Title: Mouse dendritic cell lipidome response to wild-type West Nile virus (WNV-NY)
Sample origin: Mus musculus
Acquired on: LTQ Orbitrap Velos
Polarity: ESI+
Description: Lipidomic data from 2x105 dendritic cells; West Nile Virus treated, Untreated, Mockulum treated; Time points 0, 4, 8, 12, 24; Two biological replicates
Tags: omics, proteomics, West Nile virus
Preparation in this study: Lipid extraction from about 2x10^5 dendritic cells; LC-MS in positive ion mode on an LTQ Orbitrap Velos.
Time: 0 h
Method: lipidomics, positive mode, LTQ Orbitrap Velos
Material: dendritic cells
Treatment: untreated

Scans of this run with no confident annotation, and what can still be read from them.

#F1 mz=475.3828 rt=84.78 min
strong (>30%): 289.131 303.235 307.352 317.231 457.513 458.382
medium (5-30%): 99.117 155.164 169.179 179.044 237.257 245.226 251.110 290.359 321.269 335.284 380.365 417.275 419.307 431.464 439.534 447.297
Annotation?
Tentative composition C30H51O4+. Some main peaks are unassigned, so the spectrum may be mixed.

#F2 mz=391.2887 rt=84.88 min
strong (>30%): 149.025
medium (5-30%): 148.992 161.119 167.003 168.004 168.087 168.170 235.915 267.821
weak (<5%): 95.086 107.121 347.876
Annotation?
Tentative composition C24H39O4+. Class: Benzene and substituted derivatives. Confidence 0.55.
Peak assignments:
  161.119 = C8H17O3+
  149.025 = C8H5O3+
  95.086 = C7H11+

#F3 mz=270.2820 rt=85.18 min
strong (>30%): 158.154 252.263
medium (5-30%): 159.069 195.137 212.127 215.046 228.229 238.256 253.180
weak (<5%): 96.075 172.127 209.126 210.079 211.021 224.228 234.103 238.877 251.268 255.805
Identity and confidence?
Ion C17H36NO+, likely [M+H]+ of C17H35NO; structure open. Some main peaks are unassigned, so the spectrum may be mixed.

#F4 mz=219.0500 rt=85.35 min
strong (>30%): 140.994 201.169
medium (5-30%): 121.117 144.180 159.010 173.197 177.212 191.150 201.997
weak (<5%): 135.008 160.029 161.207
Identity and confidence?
Ion formula C12H11O2S+; adduct and structure open. A better scan would help confirm this. Some main peaks are unassigned, so the spectrum may be mixed.

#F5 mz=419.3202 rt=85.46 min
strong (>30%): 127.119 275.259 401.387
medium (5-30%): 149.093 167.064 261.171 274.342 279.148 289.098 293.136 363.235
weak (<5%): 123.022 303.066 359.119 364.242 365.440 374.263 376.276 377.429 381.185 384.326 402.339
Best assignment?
Tentative composition C26H43O4+. A better scan would help confirm this. Some main peaks are unassigned, so the spectrum may be mixed.

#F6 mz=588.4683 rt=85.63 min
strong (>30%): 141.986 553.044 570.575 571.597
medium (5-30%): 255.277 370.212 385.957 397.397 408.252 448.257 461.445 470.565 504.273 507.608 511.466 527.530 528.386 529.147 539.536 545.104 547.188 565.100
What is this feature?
Tentative composition C36H62NO5+. A better scan would help confirm this. Some main peaks are unassigned, so the spectrum may be mixed.

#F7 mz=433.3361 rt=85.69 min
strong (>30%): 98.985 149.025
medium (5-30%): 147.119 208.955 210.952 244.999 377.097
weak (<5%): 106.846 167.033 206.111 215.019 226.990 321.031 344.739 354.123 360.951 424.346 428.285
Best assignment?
Tentative composition C27H45O4+.

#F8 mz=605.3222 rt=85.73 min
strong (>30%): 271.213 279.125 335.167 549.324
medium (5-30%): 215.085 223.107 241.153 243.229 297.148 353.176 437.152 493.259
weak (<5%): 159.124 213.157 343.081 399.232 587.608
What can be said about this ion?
Ion formula C33H51O6P2+; adduct and structure open. A better scan would help confirm this.

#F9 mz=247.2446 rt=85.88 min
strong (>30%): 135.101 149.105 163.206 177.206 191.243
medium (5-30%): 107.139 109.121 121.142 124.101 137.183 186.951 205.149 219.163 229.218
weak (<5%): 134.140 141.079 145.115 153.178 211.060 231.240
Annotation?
Ion formula C18H31+; adduct and structure open. A better scan would help confirm this. Some main peaks are unassigned, so the spectrum may be mixed.

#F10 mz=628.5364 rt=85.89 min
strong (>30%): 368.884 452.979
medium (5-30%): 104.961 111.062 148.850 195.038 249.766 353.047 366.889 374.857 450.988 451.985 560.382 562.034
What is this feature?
Likely inorganic or metal-containing ion. Confidence 0.80.

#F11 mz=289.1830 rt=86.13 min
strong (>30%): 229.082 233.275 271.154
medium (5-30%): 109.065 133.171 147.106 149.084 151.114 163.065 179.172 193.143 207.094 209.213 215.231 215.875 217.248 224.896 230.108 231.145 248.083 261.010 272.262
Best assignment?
Mass differences fit C3H9N to 230.108. By mass alone: 151.114 C10H15O+. Formula: undetermined. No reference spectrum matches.

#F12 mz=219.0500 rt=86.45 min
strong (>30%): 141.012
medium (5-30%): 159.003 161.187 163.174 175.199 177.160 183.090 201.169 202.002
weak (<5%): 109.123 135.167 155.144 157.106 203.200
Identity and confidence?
Ion formula C12H11O2S+; adduct and structure open. A better scan would help confirm this. Some main peaks are unassigned, so the spectrum may be mixed.

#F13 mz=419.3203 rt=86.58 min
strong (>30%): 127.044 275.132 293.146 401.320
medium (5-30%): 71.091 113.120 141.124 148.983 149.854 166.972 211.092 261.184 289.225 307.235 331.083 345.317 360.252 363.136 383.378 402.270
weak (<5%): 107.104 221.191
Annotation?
Tentative composition C26H43O4+. Some main peaks are unassigned, so the spectrum may be mixed.

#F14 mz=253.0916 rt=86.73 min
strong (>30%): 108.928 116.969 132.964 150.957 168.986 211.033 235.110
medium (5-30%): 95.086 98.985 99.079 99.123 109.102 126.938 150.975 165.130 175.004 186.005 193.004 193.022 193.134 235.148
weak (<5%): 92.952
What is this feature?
By mass alone: 109.102 C8H13+, 95.086 C7H11+. Formula: undetermined. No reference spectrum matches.

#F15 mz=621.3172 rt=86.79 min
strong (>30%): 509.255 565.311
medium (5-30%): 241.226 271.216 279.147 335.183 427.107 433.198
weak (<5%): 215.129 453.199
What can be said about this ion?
Ion formula C33H51O7P2+; adduct and structure open. A better scan would help confirm this. Some main peaks are unassigned, so the spectrum may be mixed.
